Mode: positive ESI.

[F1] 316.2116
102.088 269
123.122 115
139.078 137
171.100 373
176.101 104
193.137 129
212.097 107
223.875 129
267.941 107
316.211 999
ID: Best ion formula, uncertain: C16H30NO5+. A better scan would help confirm this. Retention 111 s.

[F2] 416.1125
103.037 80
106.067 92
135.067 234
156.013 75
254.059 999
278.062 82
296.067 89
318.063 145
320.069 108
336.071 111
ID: Tentatively Cc1cc(NS(=O)(=O)c2ccc(NC3OC(CO)C(O)C(O)C3O)cc2)no1 (C16H21N3O8S, [M+H]+). Likely class: Benzene and substituted derivatives. Estimated probability 0.65. Retention 114 s.
Peak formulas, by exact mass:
- 106.067 C4H12NS+
- 135.067 C8H9NO+•
- 156.013 C2H6NO7+
- 278.062 C8H12N3O8+
- 318.063 C12H16NO7S+
- 320.069 C14H14N3O4S+
- 336.071 C15H14NO8+
Possible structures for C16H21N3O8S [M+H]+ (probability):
- Cc1cc(NS(=O)(=O)c2ccc(NC3OC(CO)C(O)C(O)C3O)cc2)no1, p=65%
- something else, p=35%

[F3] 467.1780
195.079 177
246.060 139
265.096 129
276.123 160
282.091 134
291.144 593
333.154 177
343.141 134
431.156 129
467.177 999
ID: Ion C20H27N4O9+, likely [M+H]+ of C20H26N4O9; structure open. A better scan would help confirm this. Estimated probability 0.75. Retention 105 s.
Peak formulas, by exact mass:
- 195.079 C14H11O+
- 246.060 C9H12NO7+
- 291.144 C14H19N4O3+
- 333.154 C16H21N4O4+
- 343.141 C19H21NO5+•
- 467.177 C20H27N4O9+ (precursor)

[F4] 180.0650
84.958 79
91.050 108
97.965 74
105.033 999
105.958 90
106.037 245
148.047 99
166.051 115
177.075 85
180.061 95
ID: Composition C9H10NO3+; not identified further. Likely class: Benzene and substituted derivatives. A better scan would help confirm this. Estimated probability 0.98. Retention 102 s.
Peak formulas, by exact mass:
- 105.033 C7H5O+

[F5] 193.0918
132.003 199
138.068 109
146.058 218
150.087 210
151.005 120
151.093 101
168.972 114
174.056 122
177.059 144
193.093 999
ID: Neutral losses: HNCO to 150.087. Formula: undetermined. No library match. Retention 122 s.

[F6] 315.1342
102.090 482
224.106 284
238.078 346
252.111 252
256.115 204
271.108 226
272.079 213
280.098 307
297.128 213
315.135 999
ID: Formula: undetermined. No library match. Retention 101 s.

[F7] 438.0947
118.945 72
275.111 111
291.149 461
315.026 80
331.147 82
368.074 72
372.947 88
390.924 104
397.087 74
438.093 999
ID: Composition C16H21N3NaO8S+; not identified further. This ion alone may not settle the call. Retention 115 s.

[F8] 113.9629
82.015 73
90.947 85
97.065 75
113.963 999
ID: Probably not a sample metabolite as such: iron adduct ion, FeC2H4NO+. A better scan would help confirm this. Estimated probability 0.94. Retention 113 s.

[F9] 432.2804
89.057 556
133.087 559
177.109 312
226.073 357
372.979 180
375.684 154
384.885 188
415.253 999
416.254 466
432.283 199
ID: Best ion formula, uncertain: C18H42NO10+. A better scan would help confirm this. Much of the strong signal is not assigned to this ion. Retention 127 s.

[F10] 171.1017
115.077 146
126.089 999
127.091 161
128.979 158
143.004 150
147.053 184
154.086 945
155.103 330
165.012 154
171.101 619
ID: Formula: undetermined. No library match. Retention 118 s.

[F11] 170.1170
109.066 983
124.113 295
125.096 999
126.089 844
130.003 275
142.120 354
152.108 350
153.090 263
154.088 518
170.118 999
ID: Composition C9H16NO2+; not identified further. Retention 129 s.

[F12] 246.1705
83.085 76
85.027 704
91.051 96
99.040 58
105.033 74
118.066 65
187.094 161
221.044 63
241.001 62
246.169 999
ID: Best ion formula, uncertain: C12H24NO4+. Estimated probability 0.70. Retention 103 s.
Peak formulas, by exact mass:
- 83.085 C6H11+
- 85.027 C4H5O2+
- 105.033 C7H5O+
- 246.169 C12H24NO4+ (precursor)

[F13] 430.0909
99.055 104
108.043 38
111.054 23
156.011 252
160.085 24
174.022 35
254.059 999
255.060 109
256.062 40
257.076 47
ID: [M+H]+ of C16H19N3O9S, probably Cc1cc(N(C2OC(C(=O)O)C(O)C(O)C2O)S(=O)(=O)c2ccc(N)cc2)no1. Estimated probability 0.71. Retention 119 s.
Peak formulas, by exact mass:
- 99.055 C4H7N2O+
- 156.011 C6H6NO2S+
- 254.059 C12H14O4S+•
- 257.076 C10H13N2O6+
Possible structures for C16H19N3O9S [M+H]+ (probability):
- Cc1cc(N(C2OC(C(=O)O)C(O)C(O)C2O)S(=O)(=O)c2ccc(N)cc2)no1, p=71%
- Cc1cc(N(C(=O)C2OC(O)C(O)C(O)C2O)S(=O)(=O)c2ccc(N)cc2)no1, p=4%
- something else, p=25%

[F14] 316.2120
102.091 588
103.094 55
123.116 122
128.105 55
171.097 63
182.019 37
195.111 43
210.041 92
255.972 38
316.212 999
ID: Ion C16H30NO5+, likely [M+H]+ of C16H29NO5; structure open. A better scan would help confirm this. Estimated probability 0.75. Retention 109 s.
Peak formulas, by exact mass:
- 102.091 C5H12NO+
- 123.116 C9H15+
- 316.212 C16H30NO5+ (precursor)
Possible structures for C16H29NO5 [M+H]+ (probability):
- COC(=O)CCC(=O)OCCN1C(C)(C)CC(O)CC1(C)C, p=28%
- something else, p=72%

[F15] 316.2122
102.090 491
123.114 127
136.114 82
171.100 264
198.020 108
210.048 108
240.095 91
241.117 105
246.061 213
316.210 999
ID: Best ion formula, uncertain: C16H30NO5+. A better scan would help confirm this. Retention 107 s.

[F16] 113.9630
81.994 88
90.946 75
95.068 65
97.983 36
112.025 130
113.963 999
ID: Likely inorganic or metal-containing ion. A better scan would help confirm this. Estimated probability 0.59. Retention 112 s.

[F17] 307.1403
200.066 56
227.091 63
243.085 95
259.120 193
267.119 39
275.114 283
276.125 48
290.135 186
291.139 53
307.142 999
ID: Neutral losses: CH4O to 275.114. Formula: undetermined. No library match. Retention 120 s.

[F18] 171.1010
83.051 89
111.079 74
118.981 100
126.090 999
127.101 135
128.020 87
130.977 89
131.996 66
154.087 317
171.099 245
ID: Best ion formula, uncertain: C9H15O3+. Much of the strong signal is not assigned to this ion. Retention 116 s.

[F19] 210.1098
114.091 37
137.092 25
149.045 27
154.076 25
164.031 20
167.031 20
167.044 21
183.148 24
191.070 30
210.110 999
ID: Best ion formula, uncertain: C9H17NNaO3+. A better scan would help confirm this. Retention 128 s.

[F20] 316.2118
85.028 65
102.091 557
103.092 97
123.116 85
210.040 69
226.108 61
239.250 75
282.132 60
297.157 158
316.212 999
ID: Best ion formula, uncertain: C16H30NO5+. A better scan would help confirm this. Estimated probability 0.73. Retention 103 s.
Peak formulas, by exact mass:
- 85.028 C4H5O2+
- 102.091 C5H12NO+
- 123.116 C9H15+
- 316.212 C16H30NO5+ (precursor)
Possible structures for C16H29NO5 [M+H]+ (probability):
- COC(=O)CCC(=O)OCCN1C(C)(C)CC(O)CC1(C)C, p=24%
- C=C(CC(=O)OC)OOCCN1C(C)(C)CC(O)CC1(C)C, p=5%
- COC(=O)CCC(=O)OCCN1C(C)(C)CCC(O)C1(C)C, p=3%
- something else, p=68%

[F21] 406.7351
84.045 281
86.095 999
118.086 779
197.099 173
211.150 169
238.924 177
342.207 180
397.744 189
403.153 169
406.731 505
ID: Fragments with one fitting formula: 118.086 C5H12NO2+, 86.095 C5H12N+, 84.045 C4H6NO+. Often a marker: 86.095 (leucine or isoleucine immonium), 84.045 (glutamate or glutamine fragment); isomers are possible. Formula: undetermined. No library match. Retention 115 s.

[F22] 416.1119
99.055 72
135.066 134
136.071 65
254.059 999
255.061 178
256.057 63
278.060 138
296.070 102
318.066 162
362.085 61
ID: Tentatively Cc1cc(NS(=O)(=O)c2ccc(NC3OC(CO)C(O)C(O)C3O)cc2)no1 (C16H21N3O8S, [M+H]+). Likely class: Benzene and substituted derivatives. Estimated probability 0.66. Retention 115 s.
Peak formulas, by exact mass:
- 99.055 C4H7N2O+
- 254.059 C12H14O4S+•
- 296.070 C14H16O5S+•
- 318.066 C15H14N2O4S+•
Possible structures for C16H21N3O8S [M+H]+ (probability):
- Cc1cc(NS(=O)(=O)c2ccc(NC3OC(CO)C(O)C(O)C3O)cc2)no1, p=66%
- something else, p=34%

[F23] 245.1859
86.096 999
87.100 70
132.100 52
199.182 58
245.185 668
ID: Ion C12H25N2O3+, likely [M+H]+ of C12H24N2O3; structure open. Likely class: Carboxylic acids and derivatives. A better scan would help confirm this. Estimated probability 0.85. Retention 118 s.
Peak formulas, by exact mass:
- 86.096 C5H12N+
- 245.185 C12H25N2O3+ (precursor)
Possible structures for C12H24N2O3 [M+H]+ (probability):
- Leucylleucine, CC(C)CC(N)C(=O)NC(CC(C)C)C(=O)O, p=20%
- H-Leu-Ile-OH, CCC(C)C(NC(=O)C(N)CC(C)C)C(=O)O, p=6%
- H-Ile-Leu-OH, CCC(C)C(N)C(=O)NC(CC(C)C)C(=O)O, p=4%
- something else, p=70%

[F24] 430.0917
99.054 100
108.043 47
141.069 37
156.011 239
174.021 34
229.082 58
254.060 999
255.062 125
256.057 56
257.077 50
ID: [M+H]+ of C16H19N3O9S, probably Cc1cc(N(C2OC(C(=O)O)C(O)C(O)C2O)S(=O)(=O)c2ccc(N)cc2)no1. Estimated probability 0.71. Retention 120 s.
Peak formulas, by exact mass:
- 99.054 C4H7N2O+
- 108.043 C6H6NO+
- 156.011 C6H6NO2S+
- 254.060 C12H14O4S+•
- 257.077 C10H13N2O6+
Possible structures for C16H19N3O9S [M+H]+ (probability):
- Cc1cc(N(C2OC(C(=O)O)C(O)C(O)C2O)S(=O)(=O)c2ccc(N)cc2)no1, p=71%
- Cc1cc(N(C(=O)C2OC(O)C(O)C(O)C2O)S(=O)(=O)c2ccc(N)cc2)no1, p=4%
- something else, p=25%

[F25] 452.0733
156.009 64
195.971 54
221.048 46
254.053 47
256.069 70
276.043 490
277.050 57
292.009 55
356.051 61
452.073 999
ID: Tentatively Cc1cc(N(C2OC(C(=O)O)C(O)C(O)C2O)S(=O)(=O)c2ccc(N)cc2)no1 (C16H19N3O9S, [M+Na]+). This ion alone may not settle the call. Estimated probability 0.67. Retention 119 s.
Peak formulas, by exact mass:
- 195.971 C3H2NO9+
- 254.053 C11H9N3NaO3+
- 256.069 C11H11N3NaO3+
- 292.009 C7H11NNaO8S+
- 356.051 C11H15N3NaO7S+
- 452.073 C16H19N3NaO9S+ (precursor)

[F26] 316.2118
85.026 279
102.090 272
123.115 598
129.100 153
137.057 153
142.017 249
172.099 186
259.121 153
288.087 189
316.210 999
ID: Best ion formula, uncertain: C16H30NO5+. A better scan would help confirm this. Much of the strong signal is not assigned to this ion. Retention 104 s.

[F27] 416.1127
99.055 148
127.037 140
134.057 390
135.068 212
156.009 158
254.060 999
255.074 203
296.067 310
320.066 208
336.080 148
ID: [M+H]+ of C16H21N3O8S, probably Cc1cc(NS(=O)(=O)c2ccc(NC3OC(CO)C(O)C(O)C3O)cc2)no1. Estimated probability 0.71. Retention 113 s.
Peak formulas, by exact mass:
- 99.055 C4H7N2O+
- 127.037 C4H5N3O2+•
- 135.068 C8H9NO+•
- 254.060 C6H12N3O8+
- 320.066 C11H16N2O7S+•
Possible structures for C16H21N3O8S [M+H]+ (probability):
- Cc1cc(NS(=O)(=O)c2ccc(NC3OC(CO)C(O)C(O)C3O)cc2)no1, p=71%
- something else, p=29%

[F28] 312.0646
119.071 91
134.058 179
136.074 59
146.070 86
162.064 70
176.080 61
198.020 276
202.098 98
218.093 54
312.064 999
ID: Ion C12H14N3O5S+, likely [M+H]+ of C12H13N3O5S; structure open. Retention 121 s.

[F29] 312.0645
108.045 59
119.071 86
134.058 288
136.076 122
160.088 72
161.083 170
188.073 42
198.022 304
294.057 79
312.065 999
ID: Ion C12H14N3O5S+, likely [M+H]+ of C12H13N3O5S; structure open. Likely class: Benzene and substituted derivatives. Estimated probability 0.86. Retention 126 s.
Peak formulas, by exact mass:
- 108.045 C6H6NO+
- 119.071 C8H9N+•
- 160.088 C11H12O+•
- 161.083 C10H11NO+•
- 198.022 C8H8NO3S+
- 312.065 C12H14N3O5S+ (precursor)
Possible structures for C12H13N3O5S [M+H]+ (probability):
- N4-acetyl-5-hydroxysulfamethoxazole*, CC(=O)Nc1ccc(S(=O)(=O)Nc2cc(CO)on2)cc1, p=30%
- COc1cc(NS(=O)(=O)c2ccc(NC(C)=O)cc2)no1 (in silico), p=4%
- something else, p=66%

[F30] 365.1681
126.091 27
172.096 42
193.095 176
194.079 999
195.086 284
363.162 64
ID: Best ion formula, uncertain: C16H26N2NaO6+. Estimated probability 0.73. Retention 105 s.
Peak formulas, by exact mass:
- 172.096 C8H14NO3+
- 194.079 C8H13NNaO3+
- 195.086 C7H15O6+

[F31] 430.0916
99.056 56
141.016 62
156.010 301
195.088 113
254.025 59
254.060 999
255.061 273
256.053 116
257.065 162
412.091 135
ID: Tentatively Cc1cc(N(C2OC(C(=O)O)C(O)C(O)C2O)S(=O)(=O)c2ccc(N)cc2)no1 (C16H19N3O9S, [M+H]+). A better scan would help confirm this. Estimated probability 0.59. Retention 107 s.
Peak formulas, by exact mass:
- 156.010 C6H6NO2S+
- 195.088 C10H13NO3+•
- 254.060 C6H12N3O8+
- 256.053 C13H10N3OS+
- 257.065 C11H13O7+
Possible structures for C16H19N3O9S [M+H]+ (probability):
- Cc1cc(N(C2OC(C(=O)O)C(O)C(O)C2O)S(=O)(=O)c2ccc(N)cc2)no1, p=59%
- Cc1cc(N(C(=O)C2OC(O)C(O)C(O)C2O)S(=O)(=O)c2ccc(N)cc2)no1, p=3%
- something else, p=38%

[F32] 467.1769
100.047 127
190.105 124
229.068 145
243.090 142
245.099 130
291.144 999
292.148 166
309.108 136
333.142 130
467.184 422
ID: Ion C20H27N4O9+, likely [M+H]+ of C20H26N4O9; structure open. Likely class: Organooxygen compounds. A better scan would help confirm this. Estimated probability 0.88. Retention 102 s.
Peak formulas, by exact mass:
- 229.068 C8H11N3O5+•
- 245.099 C9H15N3O5+•
- 291.144 C14H19N4O3+
- 309.108 C14H17N2O6+
- 333.142 C14H23NO8+•

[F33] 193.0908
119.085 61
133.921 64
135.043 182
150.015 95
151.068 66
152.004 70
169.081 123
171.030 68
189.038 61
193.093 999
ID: Fragments with one fitting formula: 119.085 C9H11+. Formula: undetermined. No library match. Retention 133 s.

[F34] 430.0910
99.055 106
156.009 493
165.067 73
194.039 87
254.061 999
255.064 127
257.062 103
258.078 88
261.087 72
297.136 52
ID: Best ion formula, uncertain: C16H20N3O9S+. Estimated probability 0.57. Retention 109 s.
Peak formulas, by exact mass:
- 99.055 C4H7N2O+
- 254.061 C6H12N3O8+
- 257.062 C15H13O2S+
- 258.078 C11H16NO4S+

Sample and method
Source: Homo sapiens
MS platform: maXis 4G
Preparation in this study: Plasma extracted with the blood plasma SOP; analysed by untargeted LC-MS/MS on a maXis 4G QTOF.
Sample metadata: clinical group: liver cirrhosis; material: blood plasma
Study: Nobel twin study blood plasma
Repository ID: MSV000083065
